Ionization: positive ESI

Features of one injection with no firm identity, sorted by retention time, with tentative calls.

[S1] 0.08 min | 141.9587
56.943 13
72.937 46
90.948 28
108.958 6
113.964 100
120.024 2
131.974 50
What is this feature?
Reads as inorganic or metal-containing ion. Estimated probability 0.80.

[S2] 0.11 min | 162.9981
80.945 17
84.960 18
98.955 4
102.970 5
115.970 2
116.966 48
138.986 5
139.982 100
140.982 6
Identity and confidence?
Reads as inorganic or metal-containing ion. Estimated probability 0.80.

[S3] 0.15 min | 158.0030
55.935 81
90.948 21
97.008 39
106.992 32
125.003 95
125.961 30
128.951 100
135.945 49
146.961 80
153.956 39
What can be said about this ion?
Reads as inorganic or metal-containing ion. Estimated probability 0.80.

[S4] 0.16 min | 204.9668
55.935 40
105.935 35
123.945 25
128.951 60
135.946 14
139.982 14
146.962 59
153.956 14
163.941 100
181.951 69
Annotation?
Reads as inorganic or metal-containing ion. Estimated probability 0.80.

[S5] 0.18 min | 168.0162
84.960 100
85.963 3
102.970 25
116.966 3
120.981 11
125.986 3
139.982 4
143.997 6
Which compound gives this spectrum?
Reads as inorganic or metal-containing ion. Estimated probability 0.80.

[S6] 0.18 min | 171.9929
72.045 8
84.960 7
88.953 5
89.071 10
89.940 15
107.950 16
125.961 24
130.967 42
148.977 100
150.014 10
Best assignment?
Reads as inorganic or metal-containing ion. Estimated probability 0.80.

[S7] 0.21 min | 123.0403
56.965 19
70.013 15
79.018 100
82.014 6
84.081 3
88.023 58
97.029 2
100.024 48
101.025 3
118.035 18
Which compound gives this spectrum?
Reads as magnesium adduct ion (MgC4H7N2O+). A better scan would help confirm this. Estimated probability 0.85.

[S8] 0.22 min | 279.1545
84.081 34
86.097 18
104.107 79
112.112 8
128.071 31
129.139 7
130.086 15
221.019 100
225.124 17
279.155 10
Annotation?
Likely formula C11H22N2O6 ([M+H]+, ion C11H23N2O6+). A better scan would help confirm this. Estimated probability 0.80.
Assigned peaks: 84.081 C5H10N+ | 86.097 C5H12N+ | 104.107 C5H14NO+ | 112.112 C7H14N+ | 128.071 C6H10NO2+ | 129.139 C7H17N2+ | 130.086 C6H12NO2+ | 225.124 C11H17N2O3+ (loss of 3 H2O) | 279.155 C11H23N2O6+ precursor
Ranked candidates for C11H22N2O6 [M+H]+: NC(CCCCNCC(=O)C(O)C(O)CO)C(=O)O 0.29 | NC(CCCCNCC1(O)OCC(O)C1O)C(=O)O 0.17 | none of these 0.54

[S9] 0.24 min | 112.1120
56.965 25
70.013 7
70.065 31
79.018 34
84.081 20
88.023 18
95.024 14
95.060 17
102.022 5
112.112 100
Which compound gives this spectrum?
The ion is C7H14N+. May be an in-source fragment.

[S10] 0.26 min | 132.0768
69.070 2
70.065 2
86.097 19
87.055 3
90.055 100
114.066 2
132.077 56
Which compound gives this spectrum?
Likely Creatine, CN(CC(=O)O)C(=N)N (C4H9N3O2, [M+H]+). Estimated probability 0.89.
Assigned peaks: 90.055 C3H8NO2+ (loss of CH2N2) | 132.077 C4H10N3O2+ precursor
Ranked candidates for C4H9N3O2 [M+H]+: Creatine, CN(CC(=O)O)C(=N)N 0.89 | none of these 0.11

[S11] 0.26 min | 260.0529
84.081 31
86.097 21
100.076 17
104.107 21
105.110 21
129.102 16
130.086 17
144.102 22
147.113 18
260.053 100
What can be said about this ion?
Ion formula probably C6H15NO8P+. This spectrum alone may not be enough to confirm it. Estimated probability 0.68.
Assigned peaks: 84.081 C5H10N+ | 86.097 C5H12N+ | 100.076 C5H10NO+ | 104.107 C5H14NO+ | 130.086 C6H12NO2+ | 260.053 C6H15NO8P+ precursor
Ranked candidates for C6H14NO8P [M+H]+: glycero-3-phosphoserine, NC(COP(=O)(O)OCC(O)CO)C(=O)O 0.46 | none of these 0.54

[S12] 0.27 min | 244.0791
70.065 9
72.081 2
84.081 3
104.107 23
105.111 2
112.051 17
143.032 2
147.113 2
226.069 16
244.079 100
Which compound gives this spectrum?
Likely formula C8H15NO6 ([M+Na]+, ion C8H15NNaO6+). Estimated probability 0.88.
Assigned peaks: 70.065 C4H8N+ | 72.081 C4H10N+ | 84.081 C5H10N+ | 104.107 C5H14NO+ | 143.032 C4H8NaO4+ | 226.069 C8H13NNaO5+ (loss of H2O) | 244.079 C8H15NNaO6+ precursor
Ranked candidates for C8H15NO6 [M+Na]+: CN(C=O)C1C(O)OC(CO)C(O)C1O 0.30 | N-acetylglucosamine, CC(=O)NC1C(O)OC(CO)C(O)C1O 0.08 | N-Acetyl-D-Mannosamine, CC(=O)NC(C=O)C(O)C(O)C(O)CO 0.06 | none of these 0.56

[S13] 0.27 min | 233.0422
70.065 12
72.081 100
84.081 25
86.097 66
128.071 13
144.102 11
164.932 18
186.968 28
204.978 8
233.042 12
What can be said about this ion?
Low-mass fragments fit 128.071 C6H10NO2+, 84.081 C5H10N+, 72.081 C4H10N+, 70.065 C4H8N+.

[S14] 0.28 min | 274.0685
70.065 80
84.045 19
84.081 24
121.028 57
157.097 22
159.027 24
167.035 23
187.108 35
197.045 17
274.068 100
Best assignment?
[M+K]+ of C9H17NO6; probably Methyl 2-acetamido-2-deoxy-glucopyranoside, COC1OC(CO)C(O)C(O)C1NC(C)=O or a near isomer. Another ion of the same compound would help confirm this. Estimated probability 0.76.
Assigned peaks: 70.065 C4H8N+ | 84.045 C4H6NO+ | 84.081 C5H10N+ | 121.028 C7H5O2+ | 167.035 C8H7O4+ | 274.068 C9H17KNO6+ precursor

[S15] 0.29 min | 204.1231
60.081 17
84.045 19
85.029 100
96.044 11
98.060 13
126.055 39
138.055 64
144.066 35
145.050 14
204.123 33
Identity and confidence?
[M]+ of C9H18NO4; a weak lead is Acetylcarnitine, CC(=O)OC(CC(=O)O)C[N+](C)(C)C or something close to it. Class: Fatty Acyls. Estimated probability 0.57.
Assigned peaks: 60.081 C3H10N+ | 84.045 C4H6NO+ | 85.029 C4H5O2+ | 96.044 C5H6NO+ | 98.060 C5H8NO+ | 126.055 C6H8NO2+ (loss of C3H10O2) | 138.055 C7H8NO2+ (loss of C2H10O2) | 144.066 C6H10NO3+ (loss of C3H8O) | 145.050 C6H9O4+ (loss of C3H9N) | 204.123 C9H18NO4+ precursor
Ranked candidates for C9H18NO4 [M+H]+: Acetylcarnitine, CC(=O)OC(CC(=O)O)C[N+](C)(C)C 0.30 | none of these 0.70

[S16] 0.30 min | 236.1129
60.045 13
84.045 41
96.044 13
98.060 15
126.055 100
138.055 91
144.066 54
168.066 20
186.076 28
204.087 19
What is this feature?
[M+H]+ of C9H17NO6; probably Methyl 2-acetamido-2-deoxy-glucopyranoside, COC1OC(CO)C(O)C(O)C1NC(C)=O or a near isomer. Class: Organooxygen compounds. Estimated probability 0.84.
Assigned peaks: 60.045 C2H6NO+ | 84.045 C4H6NO+ | 96.044 C5H6NO+ | 98.060 C5H8NO+ | 126.055 C6H8NO2+ | 138.055 C7H8NO2+ (loss of C2H10O4) | 144.066 C6H10NO3+ (loss of C3H8O3) | 168.066 C8H10NO3+ (loss of CH8O3) | 186.076 C8H12NO4+ (loss of CH6O2) | 204.087 C8H14NO5+ (loss of CH4O)
Ranked candidates for C9H17NO6 [M+H]+: Methyl 2-acetamido-2-deoxy-glucopyranoside, COC1OC(CO)C(O)C(O)C1NC(C)=O 0.30 | COC1OC(CO)C(O)C(NC(C)=O)C1O 0.04 | COC1OC(C(O)CO)C(O)C1NC(C)=O 0.03 | none of these 0.63

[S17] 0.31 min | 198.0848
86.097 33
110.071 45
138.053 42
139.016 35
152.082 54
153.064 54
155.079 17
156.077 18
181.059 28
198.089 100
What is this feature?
Losses from the precursor: NH3 to 181.059, HNCO to 155.079, CH3NO to 153.064. Low-mass fragments fit 156.077 C6H10N3O2+.

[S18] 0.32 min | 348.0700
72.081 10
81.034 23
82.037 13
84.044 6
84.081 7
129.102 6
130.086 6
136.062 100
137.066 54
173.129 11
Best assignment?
Tentative formulas, best first: C10H15N5O7P+ (score 0.63, explains 80%). The first would be C10H14N5O7P as [M+H]+. Under C10H15N5O7P+: peaks explained: 136.062 C5H6N5+, 130.086 C6H12NO2+, 129.102 C6H13N2O+, 84.081 C5H10N+, 84.044 C4H6NO+, 81.034 C5H5O+, 72.081 C4H10N+.

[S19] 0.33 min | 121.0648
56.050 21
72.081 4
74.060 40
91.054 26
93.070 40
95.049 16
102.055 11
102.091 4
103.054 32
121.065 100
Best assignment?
The ion is C8H9O+. A better scan would help confirm this. Estimated probability 0.95.
Assigned peaks: 91.054 C7H7+ (loss of CH2O) | 93.070 C7H9+ (loss of CO) | 95.049 C6H7O+ (loss of C2H2) | 103.054 C8H7+ (loss of H2O) | 121.065 C8H9O+ precursor

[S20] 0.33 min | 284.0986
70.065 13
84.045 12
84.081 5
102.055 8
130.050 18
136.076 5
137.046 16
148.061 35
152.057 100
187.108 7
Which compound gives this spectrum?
[M+H]+ of C10H13N5O5; best candidate, uncertain: Guanosine, Nc1nc2c(ncn2C2OC(CO)C(O)C2O)c(=O)[nH]1. Estimated probability 0.68.
Assigned peaks: 70.065 C4H8N+ | 84.045 C4H6NO+ | 84.081 C5H10N+ | 102.055 C4H8NO2+ | 130.050 C5H8NO3+ | 136.076 C8H10NO+ | 137.046 C5H5N4O+ | 148.061 C5H10NO4+ | 152.057 C5H6N5O+
Ranked candidates for C10H13N5O5 [M+H]+: Guanosine, Nc1nc2c(ncn2C2OC(CO)C(O)C2O)c(=O)[nH]1 0.68 | none of these 0.32

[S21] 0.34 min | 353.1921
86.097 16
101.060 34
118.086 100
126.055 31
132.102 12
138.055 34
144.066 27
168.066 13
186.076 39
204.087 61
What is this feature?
Tentative formulas, best first: C14H29N2O8+ (score 0.65, explains 97%). Under C14H29N2O8+: fragment formulas: 204.087 C8H14NO5+, 186.076 C8H12NO4+, 168.066 C8H10NO3+, 144.066 C6H10NO3+, 138.055 C7H8NO2+, 132.102 C6H14NO2+, 126.055 C6H8NO2+, 118.086 C5H12NO2+, 101.060 C5H9O2+, 86.097 C5H12N+.

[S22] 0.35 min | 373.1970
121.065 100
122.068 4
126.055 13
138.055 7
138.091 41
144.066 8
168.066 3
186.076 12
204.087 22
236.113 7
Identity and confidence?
Tentative formulas, best first: C17H29N2O7+ (score 0.83, explains 95%). Under C17H29N2O7+: main product ions: 236.113 C9H18NO6+, 204.087 C8H14NO5+, 186.076 C8H12NO4+, 144.066 C6H10NO3+, 138.091 C8H12NO+, 138.055 C7H8NO2+, 126.055 C6H8NO2+, 121.065 C8H9O+.

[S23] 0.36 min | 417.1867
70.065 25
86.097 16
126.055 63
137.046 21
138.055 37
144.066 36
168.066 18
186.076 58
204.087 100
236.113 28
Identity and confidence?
Low-mass fragments fit 168.066 C8H10NO3+, 144.066 C6H10NO3+, 138.055 C7H8NO2+, 137.046 C5H5N4O+, 126.055 C6H8NO2+, 86.097 C5H12N+, 70.065 C4H8N+.

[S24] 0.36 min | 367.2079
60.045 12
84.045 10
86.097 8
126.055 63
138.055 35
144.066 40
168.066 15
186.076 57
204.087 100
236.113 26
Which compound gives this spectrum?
Low-mass fragments fit 144.066 C6H10NO3+, 138.055 C7H8NO2+, 126.055 C6H8NO2+, 86.097 C5H12N+, 84.045 C4H6NO+, 60.045 C2H6NO+. Tentative formulas, best first: C15H31N2O8+ (score 0.27, explains 90%).

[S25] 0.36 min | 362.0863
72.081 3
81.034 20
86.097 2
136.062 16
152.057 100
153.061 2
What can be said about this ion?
Likely formula C11H16N5O7P ([M+H]+, ion C11H17N5O7P+). Estimated probability 0.98.
Assigned peaks: 81.034 C5H5O+ | 136.062 C5H6N5+ | 152.057 C5H6N5O+
Ranked candidates for C11H16N5O7P [M+H]+: COP(=O)(O)OCC1OC(n2cnc3c(=O)[nH]c(N)nc32)CC1O 0.17 | COC1CC(n2cnc3c(=O)[nH]c(N)nc32)OC1COP(=O)(O)O 0.06 | none of these 0.77

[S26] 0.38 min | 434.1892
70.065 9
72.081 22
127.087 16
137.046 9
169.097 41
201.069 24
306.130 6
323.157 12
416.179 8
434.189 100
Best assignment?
Likely formula C17H31N5O4S2 ([M+H]+, ion C17H32N5O4S2+). Estimated probability 0.87.
Assigned peaks: 70.065 C4H8N+ | 72.081 C4H10N+ | 127.087 C6H11N2O+ | 169.097 C8H13N2O2+ | 306.130 C12H24N3O2S2+ | 323.157 C12H27N4O2S2+ | 416.179 C17H30N5O3S2+ (loss of H2O) | 434.189 C17H32N5O4S2+ precursor

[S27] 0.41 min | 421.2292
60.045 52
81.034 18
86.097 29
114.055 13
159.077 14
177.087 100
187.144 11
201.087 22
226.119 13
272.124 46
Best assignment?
Low-mass fragments fit 159.077 C6H11N2O3+, 114.055 C5H8NO2+, 86.097 C5H12N+, 81.034 C5H5O+, 60.045 C2H6NO+. Tentative formulas, best first: C17H33N4O8+ (score 0.32, explains 96%).

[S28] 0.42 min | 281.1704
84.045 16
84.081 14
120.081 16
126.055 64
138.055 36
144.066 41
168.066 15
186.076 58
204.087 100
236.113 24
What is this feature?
Ion formula probably C11H25N2O6+. Estimated probability 0.59.
Assigned peaks: 84.045 C4H6NO+ | 84.081 C5H10N+ | 120.081 C8H10N+ | 126.055 C6H8NO2+ | 138.055 C7H8NO2+ | 144.066 C6H10NO3+ | 168.066 C8H10NO3+ | 186.076 C8H12NO4+ (loss of C3H13NO2) | 204.087 C8H14NO5+ (loss of C3H11NO) | 236.113 C9H18NO6+ (loss of C2H7N)
Ranked candidates for C11H21NO6 [M+NH4]+: CC(=O)NC1C(OC(C)C)OC(CO)C(O)C1O 0.23 | CCCOC1OC(CO)C(O)C(O)C1NC(C)=O 0.09 | none of these 0.68

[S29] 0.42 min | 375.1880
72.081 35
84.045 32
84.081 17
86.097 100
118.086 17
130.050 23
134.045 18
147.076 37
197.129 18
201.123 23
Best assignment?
[M+H]+ of C15H26N4O7; a weak lead is Leu-Asp-Gln, CC(C)CC(N)C(=O)NC(CC(=O)O)C(=O)NC(CCC(N)=O)C(=O)O or something close to it. Estimated probability 0.52.
Assigned peaks: 72.081 C4H10N+ | 84.045 C4H6NO+ | 84.081 C5H10N+ | 86.097 C5H12N+ | 118.086 C5H12NO2+ | 130.050 C5H8NO3+ | 134.045 C4H8NO4+ | 147.076 C5H11N2O3+ | 197.129 C10H17N2O2+ | 201.123 C9H17N2O3+
Ranked candidates for C15H26N4O7 [M+H]+: Leu-Asp-Gln, CC(C)CC(N)C(=O)NC(CC(=O)O)C(=O)NC(CCC(N)=O)C(=O)O 0.16 | none of these 0.84

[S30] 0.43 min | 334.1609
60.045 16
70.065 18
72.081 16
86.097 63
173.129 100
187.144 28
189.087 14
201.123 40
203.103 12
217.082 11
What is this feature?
Likely formula C13H23N3O7 ([M+H]+, ion C13H24N3O7+). Estimated probability 0.97.
Assigned peaks: 60.045 C2H6NO+ | 70.065 C4H8N+ | 72.081 C4H10N+ | 86.097 C5H12N+ | 173.129 C8H17N2O2+ | 187.144 C9H19N2O2+ | 189.087 C7H13N2O4+ | 201.123 C9H17N2O3+ | 203.103 C8H15N2O4+ | 217.082 C8H13N2O5+
Ranked candidates for C13H23N3O7 [M+H]+: Ser-Leu-Asp, CC(C)CC(NC(=O)C(N)CO)C(=O)NC(CC(=O)O)C(=O)O 0.11 | Ser-Ile-Asp, CCC(C)C(NC(=O)C(N)CO)C(=O)NC(CC(=O)O)C(=O)O 0.03 | none of these 0.86
